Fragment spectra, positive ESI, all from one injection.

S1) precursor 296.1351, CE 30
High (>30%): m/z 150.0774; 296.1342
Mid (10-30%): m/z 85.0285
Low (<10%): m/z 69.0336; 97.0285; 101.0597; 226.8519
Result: C12H18N5O4+; most likely C12H17N5O4 as [M+H]+. No structure assigned.
Ranked candidates: N(6),2'-O-dimethyladenosine, CNc1ncnc2c1ncn2C1OC(CO)C(O)C1OC as [M+H]+ 13%; CNc1ncnc2c1ncn2C1OC(CO)C(OC)C1O as [M+H]+ 7%; COC1C(O)C(CO)OC1[n+]1cn(C)c2c(N)ncnc21 as [M]+ 3%; something else 77%
Peaks: 69.0336: C4H5O+; 85.0285: C4H5O2+; 150.0774: C6H8N5+; 296.1342: C12H18N5O4+ precursor

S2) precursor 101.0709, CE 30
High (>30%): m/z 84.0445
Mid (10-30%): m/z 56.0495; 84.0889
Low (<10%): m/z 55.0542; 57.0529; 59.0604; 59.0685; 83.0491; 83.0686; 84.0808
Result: Ranked ion formulas (unconfirmed): C4H9N2O+, score 0.89. The first would be C4H8N2O as [M+H]+. Under C4H9N2O+: peaks explained: 84.0445 C4H6NO+, 56.0495 C3H6N+. Neutral losses: NH3 to 84.0445, CH3NO to 56.0495.

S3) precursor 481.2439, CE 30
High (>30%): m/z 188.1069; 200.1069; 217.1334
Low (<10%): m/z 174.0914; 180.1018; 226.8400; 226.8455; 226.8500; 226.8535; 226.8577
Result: Ranked ion formulas (unconfirmed): C26H33N4O5+, score 0.20.

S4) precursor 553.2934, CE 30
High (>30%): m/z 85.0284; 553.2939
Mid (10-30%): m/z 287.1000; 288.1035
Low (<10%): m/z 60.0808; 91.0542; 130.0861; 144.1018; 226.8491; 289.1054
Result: Low-mass fragments fit 144.1018 C7H14NO2+, 130.0861 C6H12NO2+, 91.0542 C7H7+, 85.0284 C4H5O2+, 60.0808 C3H10N+. Often a marker: 85.0284 (the acylcarnitine marker); isomers are possible.

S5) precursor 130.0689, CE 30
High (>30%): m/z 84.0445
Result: Best ion formula, uncertain: C5H9N2O2+. What was isolated is the M+1 isotope of that ion.

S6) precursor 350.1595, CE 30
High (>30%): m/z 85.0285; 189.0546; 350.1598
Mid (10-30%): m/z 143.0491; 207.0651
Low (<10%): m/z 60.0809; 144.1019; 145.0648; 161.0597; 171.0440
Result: C18H24NO6+; most likely C18H23NO6 as [M+H]+. No structure assigned.
Peaks: 60.0809: C3H10N+; 85.0285: C4H5O2+; 143.0491: C10H7O+; 144.1019: C7H14NO2+; 145.0648: C10H9O+; 161.0597: C10H9O2+; 171.0440: C11H7O2+; 189.0546: C11H9O3+; 207.0651: C11H11O4+; 350.1598: C18H24NO6+ precursor

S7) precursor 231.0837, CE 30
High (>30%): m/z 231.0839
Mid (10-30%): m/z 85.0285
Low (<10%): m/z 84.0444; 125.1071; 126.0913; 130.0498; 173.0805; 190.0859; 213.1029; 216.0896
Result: Low-mass fragments fit 126.0913 C7H12NO+, 84.0444 C4H6NO+.

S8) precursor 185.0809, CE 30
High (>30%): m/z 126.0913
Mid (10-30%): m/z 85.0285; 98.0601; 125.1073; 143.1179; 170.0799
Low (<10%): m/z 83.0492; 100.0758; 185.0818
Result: Composition C9H13O4+; not identified further. May be an in-source fragment. Some main peaks are unassigned, so the spectrum may be mixed.

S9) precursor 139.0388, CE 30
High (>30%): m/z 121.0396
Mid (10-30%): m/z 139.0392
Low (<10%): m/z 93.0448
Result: Best ion formula, uncertain: C7H7O3+. Some main peaks are unassigned, so the spectrum may be mixed.

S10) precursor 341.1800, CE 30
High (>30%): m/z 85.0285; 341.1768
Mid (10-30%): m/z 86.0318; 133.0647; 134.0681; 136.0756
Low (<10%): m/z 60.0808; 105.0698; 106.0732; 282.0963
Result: Low-mass fragments fit 136.0756 C8H10NO+, 105.0698 C8H9+, 85.0285 C4H5O2+, 60.0808 C3H10N+. Often a marker: 136.0756 (tyrosine immonium), 85.0285 (the acylcarnitine marker); isomers are possible.

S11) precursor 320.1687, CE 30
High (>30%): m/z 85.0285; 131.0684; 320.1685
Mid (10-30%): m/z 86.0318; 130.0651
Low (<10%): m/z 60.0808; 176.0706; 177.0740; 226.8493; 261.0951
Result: [M+H]+ of C17H22N2O4; best candidate, uncertain: C[N+](C)(C)CC(CC(=O)[O-])OC(=O)Cc1c[nH]c2ccccc12. What was isolated is the M+1 isotope of that ion.

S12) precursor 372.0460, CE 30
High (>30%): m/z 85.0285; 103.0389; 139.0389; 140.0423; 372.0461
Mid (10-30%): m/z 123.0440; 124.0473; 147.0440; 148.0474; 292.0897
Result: [M+H]+ of C15H14O9S; a weak lead is Catechin 7-sulfate, O=S(=O)(O)Oc1cc(O)c2c(c1)OC(c1ccc(O)c(O)c1)C(O)C2 or something close to it. Likely class: Flavonoids. What was isolated is the M+1 isotope of that ion.

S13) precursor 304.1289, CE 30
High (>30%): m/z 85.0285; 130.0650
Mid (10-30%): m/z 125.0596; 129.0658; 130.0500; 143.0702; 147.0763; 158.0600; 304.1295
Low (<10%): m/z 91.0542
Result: [M+H]+ of C15H17N3O4; best candidate, uncertain: indol-3-ylacetylglutamine, NC(=O)CCC(NC(=O)Cc1c[nH]c2ccccc12)C(=O)O.
Ranked candidates for C15H17N3O4 [M+H]+: indol-3-ylacetylglutamine, NC(=O)CCC(NC(=O)Cc1c[nH]c2ccccc12)C(=O)O 65%; something else 35%
Peaks: 85.0285: C4H5O2+; 91.0542: C7H7+; 125.0596: C7H9O2+; 129.0658: C5H9N2O2+; 130.0500: C5H8NO3+; 130.0650: C9H8N+; 143.0702: C7H11O3+; 147.0763: C5H11N2O3+; 158.0600: C10H8NO+; 304.1295: C15H18N3O4+ precursor

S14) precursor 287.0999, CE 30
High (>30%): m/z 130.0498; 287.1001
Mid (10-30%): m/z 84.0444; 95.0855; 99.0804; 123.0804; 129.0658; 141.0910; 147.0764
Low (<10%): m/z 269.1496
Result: [M+Na]+ of C13H16N2O4; best candidate, uncertain: Phenylacetylglutamine, NC(=O)CCC(NC(=O)Cc1ccccc1)C(=O)O.
Ranked candidates for C13H16N2O4 [M+Na]+: Phenylacetylglutamine, NC(=O)CCC(NC(=O)Cc1ccccc1)C(=O)O 62%; something else 38%
Peaks: 84.0444: C4H6NO+; 95.0855: C7H11+; 99.0804: C6H11O+; 123.0804: C8H11O+; 129.0658: C5H9N2O2+; 130.0498: C5H8NO3+; 141.0910: C8H13O2+; 147.0764: C5H11N2O3+; 287.1001: C13H16N2NaO4+ precursor

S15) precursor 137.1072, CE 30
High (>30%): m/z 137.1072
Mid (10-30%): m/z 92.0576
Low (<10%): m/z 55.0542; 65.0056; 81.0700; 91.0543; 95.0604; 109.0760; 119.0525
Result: C8H13N2+; most likely C8H12N2 as [M+H]+. No structure assigned.

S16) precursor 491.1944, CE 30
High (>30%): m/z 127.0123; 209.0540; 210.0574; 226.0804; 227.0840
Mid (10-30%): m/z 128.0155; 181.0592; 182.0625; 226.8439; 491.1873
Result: Unassigned.

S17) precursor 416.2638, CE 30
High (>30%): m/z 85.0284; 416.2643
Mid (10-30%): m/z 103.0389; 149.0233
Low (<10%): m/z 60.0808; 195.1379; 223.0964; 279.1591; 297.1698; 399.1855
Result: Low-mass fragments fit 103.0389 C4H7O3+, 85.0284 C4H5O2+, 60.0808 C3H10N+. Often a marker: 85.0284 (the acylcarnitine marker); isomers are possible.

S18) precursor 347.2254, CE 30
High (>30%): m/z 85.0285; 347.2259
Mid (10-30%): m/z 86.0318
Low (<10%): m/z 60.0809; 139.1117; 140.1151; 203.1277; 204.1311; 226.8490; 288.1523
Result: A weak lead: CAR 10:1;O2, C17H31NO6, [M+H]+. What was isolated is the M+1 isotope of that ion.

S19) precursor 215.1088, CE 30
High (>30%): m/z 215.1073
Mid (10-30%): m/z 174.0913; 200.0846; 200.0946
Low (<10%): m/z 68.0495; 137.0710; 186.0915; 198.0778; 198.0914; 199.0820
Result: Best ion formula, uncertain: C13H13N2O+. What was isolated is the M+2 isotope of that ion.

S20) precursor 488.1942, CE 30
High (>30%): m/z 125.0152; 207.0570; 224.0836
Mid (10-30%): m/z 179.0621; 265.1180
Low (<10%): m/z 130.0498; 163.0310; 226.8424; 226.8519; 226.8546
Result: Ranked ion formulas (unconfirmed): C25H31ClN3O5+, score 0.14. Low-mass fragments fit 130.0498 C5H8NO3+.

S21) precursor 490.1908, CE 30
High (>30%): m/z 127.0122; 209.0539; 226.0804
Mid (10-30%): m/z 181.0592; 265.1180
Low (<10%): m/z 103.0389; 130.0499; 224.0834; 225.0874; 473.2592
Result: Low-mass fragments fit 130.0499 C5H8NO3+, 103.0389 C4H7O3+.

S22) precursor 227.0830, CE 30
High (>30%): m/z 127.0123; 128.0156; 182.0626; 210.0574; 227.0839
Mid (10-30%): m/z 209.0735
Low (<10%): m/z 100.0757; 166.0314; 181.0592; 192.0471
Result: Probably not a sample metabolite as such: iron adduct ion, FeC9H19N2O+.

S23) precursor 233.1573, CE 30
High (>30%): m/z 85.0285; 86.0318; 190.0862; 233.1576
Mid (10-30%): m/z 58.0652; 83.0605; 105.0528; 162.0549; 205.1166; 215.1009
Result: Composition C11H22NO4+; not identified further. What was isolated is the M+1 isotope of that ion.

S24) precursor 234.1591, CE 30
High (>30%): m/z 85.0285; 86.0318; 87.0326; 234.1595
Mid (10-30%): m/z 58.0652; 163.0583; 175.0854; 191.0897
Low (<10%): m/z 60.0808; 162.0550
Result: Neutral losses: C3H9N to 175.0854. Low-mass fragments fit 60.0808 C3H10N+, 58.0652 C3H8N+.

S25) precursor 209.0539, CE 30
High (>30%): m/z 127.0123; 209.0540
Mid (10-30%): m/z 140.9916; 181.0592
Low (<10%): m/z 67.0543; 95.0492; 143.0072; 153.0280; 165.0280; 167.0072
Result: Composition C12H12ClO+; not identified further. What was isolated is the M+2 isotope of that ion.

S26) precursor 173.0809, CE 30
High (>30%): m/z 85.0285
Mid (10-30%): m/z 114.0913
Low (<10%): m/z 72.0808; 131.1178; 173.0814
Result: Best ion formula, uncertain: C8H13O4+. May be an in-source fragment.
Peaks: 85.0285: C4H5O2+ (loss of C4H8O2); 173.0814: C8H13O4+ precursor

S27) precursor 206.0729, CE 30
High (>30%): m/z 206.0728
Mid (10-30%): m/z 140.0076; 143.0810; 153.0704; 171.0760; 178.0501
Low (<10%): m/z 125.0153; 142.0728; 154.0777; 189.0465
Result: Composition C12H13ClN+; not identified further. Another ion of the same compound would help confirm this.

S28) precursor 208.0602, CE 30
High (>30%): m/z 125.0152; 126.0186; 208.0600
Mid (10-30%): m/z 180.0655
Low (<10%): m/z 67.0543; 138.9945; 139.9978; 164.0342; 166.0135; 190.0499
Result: Composition C12H12ClO+; not identified further. What was isolated is the M+1 isotope of that ion.

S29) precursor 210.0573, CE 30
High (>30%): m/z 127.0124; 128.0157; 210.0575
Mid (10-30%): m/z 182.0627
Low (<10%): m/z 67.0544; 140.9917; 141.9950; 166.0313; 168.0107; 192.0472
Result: Probably not a sample metabolite as such: iron adduct ion, FeC9H16NO+.

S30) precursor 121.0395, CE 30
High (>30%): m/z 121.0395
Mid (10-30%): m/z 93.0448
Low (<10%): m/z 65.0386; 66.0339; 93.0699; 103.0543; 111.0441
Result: Best ion formula, uncertain: C6H5N2O+.
Peaks: 65.0386: C5H5+ (loss of CN2O); 66.0339: C4H4N+ (loss of C2HNO); 93.0448: C5H5N2+ (loss of CO); 121.0395: C6H5N2O+ precursor

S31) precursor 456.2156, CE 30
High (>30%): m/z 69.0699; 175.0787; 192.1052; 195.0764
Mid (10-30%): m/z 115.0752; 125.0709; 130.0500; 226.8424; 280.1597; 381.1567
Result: Ranked ion formulas (unconfirmed): C21H34N3O6S+, score 0.46. Low-mass fragments fit 130.0500 C5H8NO3+, 125.0709 C6H9N2O+, 115.0752 C6H11O2+, 69.0699 C5H9+.

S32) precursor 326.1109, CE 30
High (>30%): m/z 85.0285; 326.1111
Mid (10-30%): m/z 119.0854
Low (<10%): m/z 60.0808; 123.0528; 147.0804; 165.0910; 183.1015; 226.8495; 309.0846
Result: Best ion formula, uncertain: C15H17N3NaO4+.
Ranked candidates for C15H17N3O4 [M+Na]+: indol-3-ylacetylglutamine, NC(=O)CCC(NC(=O)Cc1c[nH]c2ccccc12)C(=O)O 12%; something else 88%
Peaks: 60.0808: C3H10N+; 85.0285: C4H5O2+; 119.0854: C9H11+; 123.0528: C4H8N2NaO+; 147.0804: C10H11O+; 165.0910: C10H13O2+; 183.1015: C10H15O3+; 309.0846: C15H14N2NaO4+ (loss of NH3); 326.1111: C15H17N3NaO4+ precursor

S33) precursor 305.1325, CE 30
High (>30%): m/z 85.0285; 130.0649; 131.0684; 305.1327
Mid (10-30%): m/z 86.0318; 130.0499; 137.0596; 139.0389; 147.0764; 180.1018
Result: [M+H]+ of C15H17N3O4; best candidate, uncertain: indol-3-ylacetylglutamine, NC(=O)CCC(NC(=O)Cc1c[nH]c2ccccc12)C(=O)O. What was isolated is the M+1 isotope of that ion.

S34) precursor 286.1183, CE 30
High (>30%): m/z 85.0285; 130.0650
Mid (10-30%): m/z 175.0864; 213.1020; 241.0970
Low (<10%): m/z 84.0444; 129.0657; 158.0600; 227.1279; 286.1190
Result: C15H16N3O3+; most likely C15H15N3O3 as [M+H]+. No structure assigned.
Peaks: 84.0444: C4H6NO+; 85.0285: C4H5O2+; 129.0657: C5H9N2O2+; 130.0650: C9H8N+; 158.0600: C10H8NO+; 175.0864: C10H11N2O+; 213.1020: C13H13N2O+ (loss of C2H3NO2); 241.0970: C14H13N2O2+ (loss of CH3NO); 286.1190: C15H16N3O3+ precursor
